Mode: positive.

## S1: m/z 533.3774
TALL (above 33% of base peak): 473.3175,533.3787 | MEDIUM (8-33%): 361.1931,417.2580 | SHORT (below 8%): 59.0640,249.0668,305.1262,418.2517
Formula candidates: C31H53N2O3S+ 0.10. RT = 280 s

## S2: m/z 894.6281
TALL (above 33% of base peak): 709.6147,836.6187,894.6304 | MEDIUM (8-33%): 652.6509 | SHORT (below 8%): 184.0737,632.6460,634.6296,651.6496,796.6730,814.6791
Ion formula probably C49H94KNO8P+. This ion alone may not settle the call. RT = 420 s

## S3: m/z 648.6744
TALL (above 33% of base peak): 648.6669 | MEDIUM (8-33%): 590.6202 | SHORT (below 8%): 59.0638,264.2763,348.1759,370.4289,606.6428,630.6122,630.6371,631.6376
Likely inorganic or metal-containing ion. A better scan would help confirm this. RT = 561 s

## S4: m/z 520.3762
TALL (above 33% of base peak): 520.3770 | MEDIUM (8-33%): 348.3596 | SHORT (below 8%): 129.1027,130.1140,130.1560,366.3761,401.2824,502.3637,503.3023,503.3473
Fragment formulas: 503.3473 C27H52O6P+, 502.3637 C27H53NO5P+. Ion formula probably C27H55NO6P+. RT = 235 s

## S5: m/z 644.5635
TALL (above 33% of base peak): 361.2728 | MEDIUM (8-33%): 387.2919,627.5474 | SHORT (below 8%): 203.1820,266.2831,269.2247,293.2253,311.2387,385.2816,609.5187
Ion formula probably C41H74NO4+. RT = 479 s

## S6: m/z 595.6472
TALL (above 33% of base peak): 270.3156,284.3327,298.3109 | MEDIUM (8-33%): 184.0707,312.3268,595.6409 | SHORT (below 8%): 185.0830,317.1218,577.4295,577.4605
Formula candidates: C39H83N2O+ 0.26. RT = 278 s

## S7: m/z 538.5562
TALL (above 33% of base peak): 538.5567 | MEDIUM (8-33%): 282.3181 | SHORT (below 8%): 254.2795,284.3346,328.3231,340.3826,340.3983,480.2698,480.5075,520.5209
Ion formula probably C35H72NO2+. A better scan would help confirm this. RT = 574 s

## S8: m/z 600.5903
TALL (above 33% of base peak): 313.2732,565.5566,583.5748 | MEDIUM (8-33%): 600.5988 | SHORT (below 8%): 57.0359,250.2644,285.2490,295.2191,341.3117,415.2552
Losses from the precursor: H2O + NH3 to 565.5566. Ion formula probably C37H78NO4+. This ion alone may not settle the call. RT = 530 s

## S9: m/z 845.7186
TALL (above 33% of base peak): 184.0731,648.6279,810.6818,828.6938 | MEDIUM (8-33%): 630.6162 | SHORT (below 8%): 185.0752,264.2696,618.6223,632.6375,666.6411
Losses from the precursor: NH3 to 828.6938, H2O + NH3 to 810.6818. RT = 496 s

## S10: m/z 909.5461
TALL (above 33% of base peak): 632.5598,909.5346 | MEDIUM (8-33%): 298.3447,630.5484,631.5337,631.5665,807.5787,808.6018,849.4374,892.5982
Probably PI 38:4, C47H83O13P, as [M+Na]+. A better scan would help confirm this. RT = 364 s

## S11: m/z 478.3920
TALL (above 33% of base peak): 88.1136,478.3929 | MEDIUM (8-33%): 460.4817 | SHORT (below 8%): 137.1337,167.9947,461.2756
Ion formula probably C29H52NO4+. A better scan would help confirm this. RT = 482 s

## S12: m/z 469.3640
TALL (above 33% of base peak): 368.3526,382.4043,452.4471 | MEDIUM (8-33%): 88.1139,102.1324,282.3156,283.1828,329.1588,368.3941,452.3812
Ion formula probably C29H50NaO3+. This ion alone may not settle the call. RT = 330 s

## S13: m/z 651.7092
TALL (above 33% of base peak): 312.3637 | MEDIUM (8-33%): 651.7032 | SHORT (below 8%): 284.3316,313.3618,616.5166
Formula candidates: C43H91N2O+ 0.19. RT = 324 s

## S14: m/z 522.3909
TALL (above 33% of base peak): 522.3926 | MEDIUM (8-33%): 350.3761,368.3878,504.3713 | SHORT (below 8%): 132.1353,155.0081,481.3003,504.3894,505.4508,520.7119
The ion is C27H57NO6P+. RT = 285 s

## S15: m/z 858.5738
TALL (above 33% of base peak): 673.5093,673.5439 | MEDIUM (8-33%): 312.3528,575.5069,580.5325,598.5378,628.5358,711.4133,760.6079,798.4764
Ion formula probably C50H76N5O7+. This ion alone may not settle the call. RT = 320 s

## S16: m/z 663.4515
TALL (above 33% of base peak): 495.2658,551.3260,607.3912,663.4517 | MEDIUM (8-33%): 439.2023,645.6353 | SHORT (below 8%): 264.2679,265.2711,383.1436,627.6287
Losses from the precursor: C4H8 to 607.3912. Main product ions: 607.3912 C38H56O4P+, 551.3260 C34H48O4P+, 495.2658 C30H40O4P+, 439.2023 C26H32O4P+. [M+H]+ of C42H63O4P; best candidate, uncertain: Tris(2,4-di-tert-butylphenyl)phosphate, CC(C)(C)c1ccc(OP(=O)(Oc2ccc(C(C)(C)C)cc2C(C)(C)C)Oc2ccc(C(C)(C)C)cc2C(C)(C)C)c(C(C)(C)C)c1. Class: Organic phosphoric acids and derivatives. RT = 520 s.
Candidates for C42H63O4P [M+H]+, with the chance of each: Tris(2,4-di-tert-butylphenyl)phosphate, CC(C)(C)c1ccc(OP(=O)(Oc2ccc(C(C)(C)C)cc2C(C)(C)C)Oc2ccc(C(C)(C)C)cc2C(C)(C)C)c(C(C)(C)C)c1 0.67 | tris(3,5-ditert-butylphenyl) phosphate, CC(C)(C)c1cc(OP(=O)(Oc2cc(C(C)(C)C)cc(C(C)(C)C)c2)Oc2cc(C(C)(C)C)cc(C(C)(C)C)c2)cc(C(C)(C)C)c1 0.04 | not listed 0.29

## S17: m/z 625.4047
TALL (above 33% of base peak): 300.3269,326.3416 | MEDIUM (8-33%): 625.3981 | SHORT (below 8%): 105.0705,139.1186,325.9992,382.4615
Formula candidates: C33H57N2O9+ 0.17. RT = 299 s

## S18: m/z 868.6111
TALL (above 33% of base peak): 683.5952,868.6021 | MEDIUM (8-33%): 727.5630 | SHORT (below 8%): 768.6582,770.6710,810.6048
Ion formula probably C48H87NO10P+. A better scan would help confirm this. RT = 404 s

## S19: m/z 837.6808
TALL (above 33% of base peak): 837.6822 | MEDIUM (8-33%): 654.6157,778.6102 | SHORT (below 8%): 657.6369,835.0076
Losses from the precursor: C3H9N to 778.6102. Likely formula C47H95N2O6P ([M+Na]+, ion C47H95N2NaO6P+). RT = 495 s

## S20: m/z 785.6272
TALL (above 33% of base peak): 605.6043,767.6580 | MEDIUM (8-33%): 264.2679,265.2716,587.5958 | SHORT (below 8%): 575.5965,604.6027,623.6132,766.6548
Ion formula probably C47H86NaO7+. This ion alone may not settle the call. Some main peaks are unassigned, so the spectrum may be mixed. RT = 477 s

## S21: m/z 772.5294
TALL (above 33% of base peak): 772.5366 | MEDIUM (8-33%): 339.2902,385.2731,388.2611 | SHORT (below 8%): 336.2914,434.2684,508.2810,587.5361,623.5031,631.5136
Losses from the precursor: C2H8NO4P to 631.5136. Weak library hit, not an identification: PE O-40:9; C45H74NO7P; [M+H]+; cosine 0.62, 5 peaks. RT = 375 s

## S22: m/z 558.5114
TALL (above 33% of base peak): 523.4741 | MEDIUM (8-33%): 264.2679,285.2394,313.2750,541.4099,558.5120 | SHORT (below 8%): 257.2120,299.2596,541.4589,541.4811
Losses from the precursor: H2O + NH3 to 523.4741. Ion formula probably C33H68NO5+. RT = 444 s

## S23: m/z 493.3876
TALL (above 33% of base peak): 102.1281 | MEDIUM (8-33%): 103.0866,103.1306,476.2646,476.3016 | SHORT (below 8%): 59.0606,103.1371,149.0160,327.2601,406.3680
Low-mass fragments fit 103.0866 C4H11N2O+, 102.1281 C6H16N+. RT = 294 s

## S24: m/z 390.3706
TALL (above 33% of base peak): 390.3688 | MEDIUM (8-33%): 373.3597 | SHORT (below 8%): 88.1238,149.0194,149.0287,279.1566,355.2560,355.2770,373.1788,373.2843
Ion formula probably C24H49NNaO+. This ion alone may not settle the call. RT = 318 s

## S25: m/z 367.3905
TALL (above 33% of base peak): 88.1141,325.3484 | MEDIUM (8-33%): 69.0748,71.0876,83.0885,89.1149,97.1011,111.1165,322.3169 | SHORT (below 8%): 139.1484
Low-mass fragments fit 139.1484 C10H19+, 111.1165 C8H15+, 97.1011 C7H13+. RT = 423 s

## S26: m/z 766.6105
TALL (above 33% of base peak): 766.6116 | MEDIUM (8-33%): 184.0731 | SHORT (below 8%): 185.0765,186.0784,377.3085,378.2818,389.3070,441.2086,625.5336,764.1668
Ion formula probably C43H86NNaO6P+. This ion alone may not settle the call. RT = 434 s

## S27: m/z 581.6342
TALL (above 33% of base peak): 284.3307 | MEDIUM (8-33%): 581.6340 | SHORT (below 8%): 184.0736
Formula candidates: C38H81N2O+ 0.28. RT = 242 s

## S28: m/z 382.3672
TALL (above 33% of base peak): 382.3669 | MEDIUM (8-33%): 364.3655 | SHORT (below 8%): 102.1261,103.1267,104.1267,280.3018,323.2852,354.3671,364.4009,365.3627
Ion formula probably C24H48NO2+. A better scan would help confirm this. RT = 293 s

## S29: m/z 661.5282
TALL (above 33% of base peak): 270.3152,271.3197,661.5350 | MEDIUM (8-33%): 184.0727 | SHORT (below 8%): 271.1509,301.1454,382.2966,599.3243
Likely formula C36H73N2O6P ([M+H]+, ion C36H74N2O6P+). RT = 286 s

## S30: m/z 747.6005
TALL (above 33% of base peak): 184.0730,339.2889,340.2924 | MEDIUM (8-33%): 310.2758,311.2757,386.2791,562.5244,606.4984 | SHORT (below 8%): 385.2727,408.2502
Ion formula probably C41H84N2O7P+. RT = 360 s

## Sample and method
Organism: Mus musculus
Time: 16 weeks of age
Treatment: high-fat diet
Material: dorsal root ganglia
Strain: C57BL/6
Study: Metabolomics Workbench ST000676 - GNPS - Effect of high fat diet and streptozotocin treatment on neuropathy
